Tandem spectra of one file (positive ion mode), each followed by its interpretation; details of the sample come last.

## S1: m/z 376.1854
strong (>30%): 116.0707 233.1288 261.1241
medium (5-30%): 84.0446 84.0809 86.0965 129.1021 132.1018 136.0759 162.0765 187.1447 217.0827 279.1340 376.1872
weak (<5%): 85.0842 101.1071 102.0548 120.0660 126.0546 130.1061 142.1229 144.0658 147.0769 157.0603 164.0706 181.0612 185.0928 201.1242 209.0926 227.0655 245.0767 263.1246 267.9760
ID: Tentatively Pro-Tyr-Pro, O=C(NC(Cc1ccc(O)cc1)C(=O)N1CCCC1C(=O)O)C1CCCN1 or a related isomer (C19H25N3O5, [M+H]+). It comes off at 94 s.
Peak formulas, by exact mass: 84.0446 = C4H6NO+; 84.0809 = C5H10N+; 86.0965 = C5H12N+; 116.0707 = C5H10NO2+; 129.1021 = C6H13N2O+; 132.1018 = C6H14NO2+; 136.0759 = C8H10NO+; 162.0765 = C6H12NO4+; 187.1447 = C9H19N2O2+; 217.0827 = C8H13N2O5+; 233.1288 = C13H17N2O2+; 261.1241 = C14H17N2O3+; 279.1340 = C14H19N2O4+; 376.1872 = precursor
Possible structures for C19H25N3O5 [M+H]+ (probability): Pro-Tyr-Pro, O=C(NC(Cc1ccc(O)cc1)C(=O)N1CCCC1C(=O)O)C1CCCN1: 69%; something else: 31%

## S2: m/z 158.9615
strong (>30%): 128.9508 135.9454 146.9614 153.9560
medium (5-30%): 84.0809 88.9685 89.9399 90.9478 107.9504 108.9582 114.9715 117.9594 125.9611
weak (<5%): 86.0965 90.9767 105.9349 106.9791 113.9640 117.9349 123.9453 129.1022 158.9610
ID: Reads as inorganic or metal-containing ion. It comes off at 95 s.

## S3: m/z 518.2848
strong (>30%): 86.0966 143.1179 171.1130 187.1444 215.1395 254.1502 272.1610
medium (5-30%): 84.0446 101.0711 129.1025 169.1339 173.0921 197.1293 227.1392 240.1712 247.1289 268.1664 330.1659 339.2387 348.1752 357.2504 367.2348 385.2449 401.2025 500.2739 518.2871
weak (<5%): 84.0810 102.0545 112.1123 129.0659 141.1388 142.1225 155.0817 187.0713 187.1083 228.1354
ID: Neutral losses: H2O to 500.2739. Fragments with one fitting formula: 173.0921 C7H13N2O3+, 171.1130 C8H15N2O2+, 169.1339 C9H17N2O+, 143.1179 C7H15N2O+, 129.1025 C6H13N2O+, 101.0711 C4H9N2O+, 86.0966 C5H12N+, 84.0446 C4H6NO+. Often a marker: 86.0966 (leucine or isoleucine immonium); isomers are possible. Formula candidates: C27H40N3O7+ 0.11. It comes off at 96 s.

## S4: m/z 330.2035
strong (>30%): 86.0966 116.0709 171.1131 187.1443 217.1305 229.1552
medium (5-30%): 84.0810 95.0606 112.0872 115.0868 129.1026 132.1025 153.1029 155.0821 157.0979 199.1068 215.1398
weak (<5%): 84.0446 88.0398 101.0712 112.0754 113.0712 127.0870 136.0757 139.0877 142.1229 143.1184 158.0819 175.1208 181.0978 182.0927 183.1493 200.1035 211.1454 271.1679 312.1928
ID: Fragments with one fitting formula: 171.1131 C8H15N2O2+, 157.0979 C7H13N2O2+, 155.0821 C7H11N2O2+, 153.1029 C8H13N2O+, 132.1025 C6H14NO2+, 129.1026 C6H13N2O+, 116.0709 C5H10NO2+, 115.0868 C5H11N2O+, 112.0872 C5H10N3+, 95.0606 C5H7N2+, 86.0966 C5H12N+, 84.0810 C5H10N+. Often a marker: 86.0966 (leucine or isoleucine immonium); isomers are possible. Formula candidates: C15H28N3O5+ 0.47. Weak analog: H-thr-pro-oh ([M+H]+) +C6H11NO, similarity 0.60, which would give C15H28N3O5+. It comes off at 103 s.

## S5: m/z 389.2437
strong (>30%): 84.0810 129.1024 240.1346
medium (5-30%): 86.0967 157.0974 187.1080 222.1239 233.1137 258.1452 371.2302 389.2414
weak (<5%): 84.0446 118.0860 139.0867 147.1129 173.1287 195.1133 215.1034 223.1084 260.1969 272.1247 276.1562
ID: Fragments with one fitting formula: 157.0974 C7H13N2O2+, 129.1024 C6H13N2O+, 86.0967 C5H12N+, 84.0810 C5H10N+. Often a marker: 84.0810 (lysine or pipecolate immonium); isomers are possible. It comes off at 103 s.

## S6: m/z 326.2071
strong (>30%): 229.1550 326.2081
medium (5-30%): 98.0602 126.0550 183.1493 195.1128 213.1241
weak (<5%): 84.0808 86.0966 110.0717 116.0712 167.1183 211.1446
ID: Tentatively Pro-Pro-Ile, CCC(C)C(NC(=O)C1CCCN1C(=O)C1CCCN1)C(=O)O or a related isomer (C16H27N3O4, [M+H]+). It comes off at 103 s.
Peak formulas, by exact mass: 98.0602 = C5H8NO+; 110.0717 = C5H8N3+; 126.0550 = C6H8NO2+; 183.1493 = C10H19N2O+; 195.1128 = C10H15N2O2+; 213.1241 = C10H17N2O3+; 229.1550 = C11H21N2O3+; 326.2081 = precursor
Possible structures for C16H27N3O4 [M+H]+ (probability): Pro-Ile-Pro, CCC(C)C(NC(=O)C1CCCN1)C(=O)N1CCCC1C(=O)O: 20%; Pro-Pro-Ile, CCC(C)C(NC(=O)C1CCCN1C(=O)C1CCCN1)C(=O)O: 11%; Pro-Leu-Pro, CC(C)CC(NC(=O)C1CCCN1)C(=O)N1CCCC1C(=O)O: 8%; Pro-Pro-Leu, CC(C)CC(NC(=O)C1CCCN1C(=O)C1CCCN1)C(=O)O: 5%; something else: 56%

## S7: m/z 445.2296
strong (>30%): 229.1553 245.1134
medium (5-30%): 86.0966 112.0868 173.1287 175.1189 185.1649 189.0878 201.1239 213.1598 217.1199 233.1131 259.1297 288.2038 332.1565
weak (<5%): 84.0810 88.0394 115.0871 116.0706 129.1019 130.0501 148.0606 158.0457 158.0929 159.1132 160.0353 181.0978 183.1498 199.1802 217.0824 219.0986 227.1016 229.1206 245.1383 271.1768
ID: Fragments with one fitting formula: 173.1287 C8H17N2O2+, 112.0868 C5H10N3+, 86.0966 C5H12N+. Often a marker: 86.0966 (leucine or isoleucine immonium); isomers are possible. Formula candidates: C19H33N4O8+ 0.25. It comes off at 106 s.

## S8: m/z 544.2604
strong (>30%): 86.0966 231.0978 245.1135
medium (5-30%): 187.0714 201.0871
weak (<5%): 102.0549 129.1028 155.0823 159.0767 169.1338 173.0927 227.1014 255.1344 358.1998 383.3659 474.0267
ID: Ion C23H38N5O10+, likely [M+H]+ of C23H37N5O10; structure open. It comes off at 109 s.
Peak formulas, by exact mass: 86.0966 = C5H12N+; 159.0767 = C6H11N2O3+; 187.0714 = C7H11N2O4+; 201.0871 = C8H13N2O4+; 231.0978 = C9H15N2O5+; 245.1135 = C10H17N2O5+

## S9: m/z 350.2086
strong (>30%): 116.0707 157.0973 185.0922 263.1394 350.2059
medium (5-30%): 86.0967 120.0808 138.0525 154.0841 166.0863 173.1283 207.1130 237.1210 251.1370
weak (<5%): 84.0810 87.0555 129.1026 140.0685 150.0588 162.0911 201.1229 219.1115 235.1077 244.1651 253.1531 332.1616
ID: Fragments with one fitting formula: 157.0973 C7H13N2O2+, 120.0808 C8H10N+, 116.0707 C5H10NO2+, 86.0967 C5H12N+. Often a marker: 120.0808 (phenylalanine immonium); isomers are possible. Formula candidates: C18H28N3O4+ 0.08. It comes off at 119 s.

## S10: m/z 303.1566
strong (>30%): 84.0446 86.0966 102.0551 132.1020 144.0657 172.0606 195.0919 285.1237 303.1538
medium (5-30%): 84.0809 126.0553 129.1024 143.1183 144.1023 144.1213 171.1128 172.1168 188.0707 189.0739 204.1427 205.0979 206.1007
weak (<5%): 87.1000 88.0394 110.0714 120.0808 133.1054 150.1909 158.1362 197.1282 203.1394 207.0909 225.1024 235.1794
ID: Ion C13H23N2O6+, likely [M+H]+ of C13H22N2O6; structure open. It comes off at 122 s.
Peak formulas, by exact mass: 84.0446 = C4H6NO+; 84.0809 = C5H10N+; 86.0966 = C5H12N+; 102.0551 = C4H8NO2+; 126.0553 = C6H8NO2+; 129.1024 = C6H13N2O+; 132.1020 = C6H14NO2+; 143.1183 = C7H15N2O+; 144.0657 = C6H10NO3+; 144.1023 = C7H14NO2+; 171.1128 = C8H15N2O2+; 172.0606 = C7H10NO4+; 188.0707 = C11H10NO2+; 205.0979 = C11H13N2O2+; 303.1538 = precursor

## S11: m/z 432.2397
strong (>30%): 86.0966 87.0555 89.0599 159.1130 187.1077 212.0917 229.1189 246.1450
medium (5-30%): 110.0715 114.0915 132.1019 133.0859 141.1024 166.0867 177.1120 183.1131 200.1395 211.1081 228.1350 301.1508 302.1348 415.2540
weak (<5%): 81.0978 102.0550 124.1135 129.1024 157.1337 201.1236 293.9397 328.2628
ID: Fragments with one fitting formula: 166.0867 C9H12NO2+, 159.1130 C7H15N2O2+, 141.1024 C7H13N2O+, 133.0859 C6H13O3+, 132.1019 C6H14NO2+, 114.0915 C6H12NO+, 110.0715 C5H8N3+, 89.0599 C4H9O2+, 87.0555 C3H7N2O+, 86.0966 C5H12N+. Often a marker: 133.0859 (polyethylene glycol unit), 89.0599 (polyethylene glycol unit), 86.0966 (leucine or isoleucine immonium); isomers are possible. It comes off at 124 s.

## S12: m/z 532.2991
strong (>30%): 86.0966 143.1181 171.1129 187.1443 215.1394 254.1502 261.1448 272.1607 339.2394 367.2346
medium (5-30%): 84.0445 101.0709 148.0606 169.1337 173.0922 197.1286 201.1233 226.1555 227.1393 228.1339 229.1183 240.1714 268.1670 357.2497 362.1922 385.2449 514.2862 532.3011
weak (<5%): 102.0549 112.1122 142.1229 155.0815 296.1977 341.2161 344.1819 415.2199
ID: Best ion formula, uncertain: C23H42N5O9+. A better scan would help confirm this. It comes off at 127 s.
Peak formulas, by exact mass: 84.0445 = C4H6NO+; 86.0966 = C5H12N+; 101.0709 = C4H9N2O+; 143.1181 = C7H15N2O+; 148.0606 = C5H10NO4+; 169.1337 = C9H17N2O+; 171.1129 = C8H15N2O2+; 173.0922 = C7H13N2O3+; 187.1443 = C9H19N2O2+; 197.1286 = C10H17N2O2+; 201.1233 = C9H17N2O3+; 215.1394 = C10H19N2O3+; 226.1555 = C11H20N3O2+; 227.1393 = C11H19N2O3+; 228.1339 = C10H18N3O3+; 229.1183 = C10H17N2O4+; 240.1714 = C12H22N3O2+; 254.1502 = C12H20N3O3+; 261.1448 = C11H21N2O5+; 272.1607 = C12H22N3O4+; 339.2394 = C17H31N4O3+; 357.2497 = C17H33N4O4+; 362.1922 = C15H28N3O7+; 367.2346 = C18H31N4O4+; 514.2862 = C23H40N5O8+; 532.3011 = precursor

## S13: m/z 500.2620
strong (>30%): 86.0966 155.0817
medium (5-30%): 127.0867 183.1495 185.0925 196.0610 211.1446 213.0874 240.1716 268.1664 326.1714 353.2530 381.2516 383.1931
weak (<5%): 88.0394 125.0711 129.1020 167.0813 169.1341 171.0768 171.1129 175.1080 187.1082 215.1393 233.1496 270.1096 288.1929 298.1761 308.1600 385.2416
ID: Fragments with one fitting formula: 155.0817 C7H11N2O2+, 127.0867 C6H11N2O+, 86.0966 C5H12N+. Often a marker: 86.0966 (leucine or isoleucine immonium); isomers are possible. It comes off at 130 s.

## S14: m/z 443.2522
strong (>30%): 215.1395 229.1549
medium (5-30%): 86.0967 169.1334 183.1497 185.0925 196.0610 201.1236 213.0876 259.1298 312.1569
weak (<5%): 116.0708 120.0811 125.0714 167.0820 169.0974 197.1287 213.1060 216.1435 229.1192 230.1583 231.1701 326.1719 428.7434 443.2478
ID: Ion C20H35N4O7+, likely [M+H]+ of C20H34N4O7; structure open. It comes off at 130 s.
Peak formulas, by exact mass: 86.0967 = C5H12N+; 169.1334 = C9H17N2O+; 183.1497 = C10H19N2O+; 185.0925 = C8H13N2O3+; 196.0610 = C9H10NO4+; 201.1236 = C9H17N2O3+; 213.0876 = C9H13N2O4+; 215.1395 = C10H19N2O3+; 229.1549 = C11H21N2O3+; 259.1298 = C11H19N2O5+; 443.2478 = precursor

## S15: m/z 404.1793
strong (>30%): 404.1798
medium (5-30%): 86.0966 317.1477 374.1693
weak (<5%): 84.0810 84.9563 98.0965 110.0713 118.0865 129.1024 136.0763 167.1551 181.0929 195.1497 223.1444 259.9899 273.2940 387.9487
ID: Best ion formula, uncertain: C18H27N3NaO6+. It comes off at 133 s.
Peak formulas, by exact mass: 84.0810 = C5H10N+; 86.0966 = C5H12N+; 98.0965 = C6H12N+; 110.0713 = C5H8N3+; 118.0865 = C5H12NO2+; 129.1024 = C6H13N2O+; 136.0763 = C8H10NO+; 167.1551 = C10H19N2+; 195.1497 = C11H19N2O+; 223.1444 = C12H19N2O2+; 317.1477 = C15H22N2NaO4+; 374.1693 = C17H25N3NaO5+; 404.1798 = precursor

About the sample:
Species: Bacillus subtilis
Mass spectrometer: Q Exactive
Project: Bacillus-Fungus interaction IV
Accession: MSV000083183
